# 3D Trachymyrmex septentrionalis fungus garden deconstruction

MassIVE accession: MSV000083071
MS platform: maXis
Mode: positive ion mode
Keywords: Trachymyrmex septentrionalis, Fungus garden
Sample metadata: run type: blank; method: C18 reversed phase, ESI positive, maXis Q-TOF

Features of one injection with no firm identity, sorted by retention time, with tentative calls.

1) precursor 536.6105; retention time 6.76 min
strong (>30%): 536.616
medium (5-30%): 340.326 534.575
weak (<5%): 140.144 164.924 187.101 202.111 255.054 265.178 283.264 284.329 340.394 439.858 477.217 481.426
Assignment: Best ion formula, uncertain: C37H78N+. This scan alone may not settle the call.

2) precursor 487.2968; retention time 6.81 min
strong (>30%): 263.047 [C13H12O4P+] 319.107 375.173 [C21H28O4P+ loss of C8H16]
medium (5-30%): 264.047 281.046 320.117 [C17H21O4P+•] 376.181 [C21H29O4P+•] 431.236 [C25H36O4P+ loss of C4H8] 432.239
weak (<5%): 147.121 177.095 188.029 202.072 307.252 318.241 337.120 352.991 360.132 375.116 377.110 393.186 428.304
Assignment: [M+H]+ of C29H43O4P; best candidate, uncertain: CC(C)(C)c1cc2c(c(C(C)(C)C)c1)OP(=O)(O)Oc1c(cc(C(C)(C)C)cc1C(C)(C)C)C2.
Possible structures for C29H43O4P [M+H]+ (probability): CC(C)(C)c1cc2c(c(C(C)(C)C)c1)OP(=O)(O)Oc1c(cc(C(C)(C)C)cc1C(C)(C)C)C2 (0.57) | something else (0.43)

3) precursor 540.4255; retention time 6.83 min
strong (>30%): 283.263 [C18H35O2+] 340.320 [C21H42NO2+]
medium (5-30%): 102.093 [C5H12NO+] 123.117 [C9H15+] 284.267 341.326 366.338 [C23H44NO2+ loss of C8H14O4] 537.614 540.424 [precursor]
weak (<5%): 300.285 342.328 538.620
Assignment: C31H58NO6+; most likely C31H57NO6 as [M+H]+. No structure assigned.
Possible structures for C31H57NO6 [M+H]+ (probability): CCCCCCCCCCCCCCCC(=O)OCCN1C(C)(C)CC(OC(=O)CCC(=O)O)CC1(C)C (in silico) (0.23) | something else (0.77)

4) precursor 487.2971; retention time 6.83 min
strong (>30%): 263.047 [C13H12O4P+] 319.109 [C17H20O4P+ loss of C12H24] 375.171 [C21H28O4P+ loss of C8H16]
medium (5-30%): 189.165 [C14H21+] 264.058 319.071 320.120 [C17H21O4P+•] 376.181 [C21H29O4P+•] 431.240
weak (<5%): 164.931 197.042 263.000 291.116 377.167 484.499 485.115
Assignment: [M+H]+ of C29H43O4P; best candidate, uncertain: CC(C)(C)c1cc2c(c(C(C)(C)C)c1)OP(=O)(O)Oc1c(cc(C(C)(C)C)cc1C(C)(C)C)C2.
Possible structures for C29H43O4P [M+H]+ (probability): CC(C)(C)c1cc2c(c(C(C)(C)C)c1)OP(=O)(O)Oc1c(cc(C(C)(C)C)cc1C(C)(C)C)C2 (0.57) | something else (0.43)

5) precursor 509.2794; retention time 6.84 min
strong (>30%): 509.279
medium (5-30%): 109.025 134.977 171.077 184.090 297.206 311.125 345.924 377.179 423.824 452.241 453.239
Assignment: Best ion formula, uncertain: C29H43NaO4P+. This ion alone may not settle the call.

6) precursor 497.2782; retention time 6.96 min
strong (>30%): 441.217 [C20H33N4O5S+ loss of C4H8] 497.277 [precursor]
medium (5-30%): 442.216
weak (<5%): 161.135 231.204 252.048 267.017 309.117 [C16H21O4S+ loss of C8H20N4O] 385.154 [C16H25N4O5S+ loss of C8H16] 441.167 441.277 [C23H41N2O4S+ loss of CN2O] 442.266 [C23H40NO5S+ loss of CHN3] 494.562 495.567
Assignment: [M+H]+ of C24H40N4O5S; best candidate, uncertain: Cc1c(C)c(S(=O)(=O)NC(N)=NCCCC(N)C(=O)OC(C)(C)C)c(C)c2c1OC(C)(C)CC2. This scan alone may not settle the call.
Possible structures for C24H40N4O5S [M+H]+ (probability): Cc1c(C)c(S(=O)(=O)NC(N)=NCCCC(N)C(=O)OC(C)(C)C)c(C)c2c1OC(C)(C)CC2 (0.52) | something else (0.48)

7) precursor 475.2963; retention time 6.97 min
strong (>30%): 251.046 [C12H12O4P+] 307.109 [C16H20O4P+ loss of C12H24] 363.171 [C20H28O4P+ loss of C8H16]
medium (5-30%): 252.052 308.113 364.174
weak (<5%): 147.116 419.234
Assignment: C28H44O4P+; most likely C28H43O4P as [M+H]+. No structure assigned.
Possible structures for C28H43O4P [M+H]+ (probability): bis(2,4-ditert-butylphenyl) hydrogen phosphate, CC(C)(C)c1ccc(OP(=O)(O)Oc2ccc(C(C)(C)C)cc2C(C)(C)C)c(C(C)(C)C)c1 (0.30) | bis(2,6-ditert-butylphenyl) hydrogen phosphate, CC(C)(C)c1cccc(C(C)(C)C)c1OP(=O)(O)Oc1c(C(C)(C)C)cccc1C(C)(C)C (0.07) | CC(C)(C)CC(C)(C)c1ccc(OP(=O)(O)Oc2ccc(C(C)(C)CC(C)(C)C)cc2)cc1 (0.04) | bis(3,5-ditert-butylphenyl) hydrogen phosphate, CC(C)(C)c1cc(OP(=O)(O)Oc2cc(C(C)(C)C)cc(C(C)(C)C)c2)cc(C(C)(C)C)c1 (0.03) | something else (0.56)

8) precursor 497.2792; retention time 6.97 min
strong (>30%): 497.279 [precursor]
medium (5-30%): 385.153 441.215 [C20H33N4O5S+ loss of C4H8] 442.218
weak (<5%): 202.112 205.085 235.042 284.310 309.120 [C13H17N4O5+ loss of C11H24S] 443.179 443.218 494.579 495.567
Assignment: [M+H]+ of C24H40N4O5S; best candidate, uncertain: Cc1c(C)c(S(=O)(=O)NC(N)=NCCCC(N)C(=O)OC(C)(C)C)c(C)c2c1OC(C)(C)CC2. This scan alone may not settle the call.
Possible structures for C24H40N4O5S [M+H]+ (probability): Cc1c(C)c(S(=O)(=O)NC(N)=NCCCC(N)C(=O)OC(C)(C)C)c(C)c2c1OC(C)(C)CC2 (0.52) | something else (0.48)

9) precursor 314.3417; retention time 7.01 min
strong (>30%): 296.332 [C20H42N+ loss of H2O] 314.344 [precursor]
medium (5-30%): 297.332 312.328
weak (<5%): 95.059 123.121 159.068 184.169 199.223 202.111 253.174 254.134 260.057 266.038 268.093 271.161
Assignment: Best ion formula, uncertain: C20H44NO+.
Possible structures for C20H43NO [M+H]+ (probability): Paecilaminol, CCC(C)CC(C)CCCCCCCCCCC(O)C(C)N (0.12) | something else (0.88)

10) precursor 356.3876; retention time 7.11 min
strong (>30%): 338.378 [C23H48N+ loss of H2O]
medium (5-30%): 258.170 296.329 297.334 311.297 339.381 356.387 [precursor]
weak (<5%): 123.121 202.168 223.208 282.315 284.329 299.111 338.333 339.324 339.347 340.383 354.373 354.413
Assignment: C23H50NO+; most likely C23H49NO as [M+H]+. No structure assigned. This scan alone may not settle the call.
Possible structures for C23H49NO [M+H]+ (probability): 1-(icosylamino)propan-2-ol, CCCCCCCCCCCCCCCCCCCCNCC(C)O (0.12) | 1-aminotricosan-2-ol, CCCCCCCCCCCCCCCCCCCCCC(O)CN (0.03) | something else (0.85)

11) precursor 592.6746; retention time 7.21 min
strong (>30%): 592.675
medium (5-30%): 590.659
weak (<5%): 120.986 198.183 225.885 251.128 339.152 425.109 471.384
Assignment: Best ion formula, uncertain: C41H86N+.

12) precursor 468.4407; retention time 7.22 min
strong (>30%): 311.293 [C20H39O2+ loss of C9H19NO] 368.351 [C23H46NO2+ loss of C6H12O] 468.440 [precursor]
medium (5-30%): 102.092 [C5H12NO+] 312.298 328.318 369.354
weak (<5%): 184.170 329.324 394.370 404.044
Assignment: Tentatively CCCCCCCCCCCCCCCCCC(=O)OCCN1C(C)(C)CC(O)CC1(C)C or a related isomer (C29H57NO3, [M+H]+).
Possible structures for C29H57NO3 [M+H]+ (probability): CCCCCCCCCCCCCCCCCC(=O)OCCN1C(C)(C)CC(O)CC1(C)C (0.62) | something else (0.38)

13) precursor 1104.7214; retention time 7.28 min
strong (>30%): 682.633 683.636
medium (5-30%): 282.281 [C18H36NO+] 300.285 326.272 [C19H36NO3+] 664.617 680.657 [C43H86NO4+] 681.669 684.643 [C42H87NO3P+]
weak (<5%): 151.143 226.957 314.320 327.174 369.183 397.035 442.382 457.888 538.482 646.596 665.619 680.494 682.729 685.645 689.124 749.420 772.367 1082.835 1102.652
Assignment: Tentatively MIPC-D (C24), CCCCCCCCCCCCCCCCCCCCCC(O)C(O)C(=O)NC(COP(=O)(O)OC1C(O)C(O)C(O)C(O)C1OC1OC(CO)C(O)C(O)C1O)C(O)C(O)CCCCCCCCCCCCCC or a related isomer (C54H106NO19P, [M+H]+).
Possible structures for C54H106NO19P [M+H]+ (probability): MIPC-D (C24), CCCCCCCCCCCCCCCCCCCCCC(O)C(O)C(=O)NC(COP(=O)(O)OC1C(O)C(O)C(O)C(O)C1OC1OC(CO)C(O)C(O)C1O)C(O)C(O)CCCCCCCCCCCCCC (0.16) | something else (0.84)

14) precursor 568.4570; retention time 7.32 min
strong (>30%): 311.295 [C20H39O2+] 368.351 [C23H46NO2+]
medium (5-30%): 102.092 [C5H12NO+] 123.117 [C9H15+] 312.297 369.355 394.365 568.456 [precursor]
weak (<5%): 328.321 370.356 565.646
Assignment: C33H62NO6+; most likely C33H61NO6 as [M+H]+. No structure assigned.
Possible structures for C33H61NO6 [M+H]+ (probability): CCCCCCCCCCCCCCCCCC(=O)OCCN1C(C)(C)CC(OC(=O)CCC(=O)O)CC1(C)C (in silico) (0.21) | something else (0.79)

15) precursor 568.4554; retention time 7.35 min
strong (>30%): 311.294 [C20H39O2+] 368.352 [C23H46NO2+]
medium (5-30%): 102.093 123.118 [C9H15+] 312.298 369.356 568.458 [precursor]
weak (<5%): 328.320 370.360 394.371 [C25H48NO2+ loss of C8H14O4] 565.648
Assignment: C33H62NO6+; most likely C33H61NO6 as [M+H]+. No structure assigned.
Possible structures for C33H61NO6 [M+H]+ (probability): CCCCCCCCCCCCCCCCCC(=O)OCCN1C(C)(C)CC(OC(=O)CCC(=O)O)CC1(C)C (in silico) (0.21) | something else (0.79)

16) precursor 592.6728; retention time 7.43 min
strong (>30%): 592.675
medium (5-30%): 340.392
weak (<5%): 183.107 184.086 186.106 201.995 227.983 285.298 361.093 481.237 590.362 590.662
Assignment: Best ion formula, uncertain: C41H86N+.

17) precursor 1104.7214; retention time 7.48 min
strong (>30%): 682.636 [C42H84NO5+] 683.635
medium (5-30%): 300.285 664.623 680.656 [C43H86NO4+] 681.656 684.640
weak (<5%): 111.120 261.040 265.250 282.268 284.298 301.287 308.960 445.093 460.010 491.083 665.620 679.771 682.505 715.692
Assignment: Tentatively MIPC-D (C24), CCCCCCCCCCCCCCCCCCCCCC(O)C(O)C(=O)NC(COP(=O)(O)OC1C(O)C(O)C(O)C(O)C1OC1OC(CO)C(O)C(O)C1O)C(O)C(O)CCCCCCCCCCCCCC or a related isomer (C54H106NO19P, [M+H]+).
Possible structures for C54H106NO19P [M+H]+ (probability): MIPC-D (C24), CCCCCCCCCCCCCCCCCCCCCC(O)C(O)C(=O)NC(COP(=O)(O)OC1C(O)C(O)C(O)C(O)C1OC1OC(CO)C(O)C(O)C1O)C(O)C(O)CCCCCCCCCCCCCC (0.17) | something else (0.83)

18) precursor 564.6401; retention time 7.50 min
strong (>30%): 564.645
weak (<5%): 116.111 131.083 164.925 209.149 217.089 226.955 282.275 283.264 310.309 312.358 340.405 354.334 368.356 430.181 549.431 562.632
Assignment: Best ion formula, uncertain: C39H82N+. This scan alone may not settle the call.

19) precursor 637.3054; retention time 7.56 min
strong (>30%): 337.022 393.085 [C15H23O8P2+] 525.180 [C25H35O8P2+ loss of C8H16] 581.246 [C29H43O8P2+ loss of C4H8] 582.247
medium (5-30%): 133.097 147.118 [C11H15+] 189.162 239.049 240.051 295.100 [C18H15O4+] 338.027 351.178 394.090 469.118 [C21H27O8P2+ loss of C12H24] 470.131 526.182 637.305 [precursor]
weak (<5%): 159.081 175.018 241.129 283.106 312.361 355.032 395.090 527.201 583.250 634.703
Assignment: Best ion formula, uncertain: C33H51O8P2+.
Possible structures for C33H50O8P2 [M+H]+ (probability): CC(C)(C)c1ccc(OP2(=O)OCC3(CO2)COP(=O)(Oc2ccc(C(C)(C)C)cc2C(C)(C)C)OC3)c(C(C)(C)C)c1 (0.47) | something else (0.53)
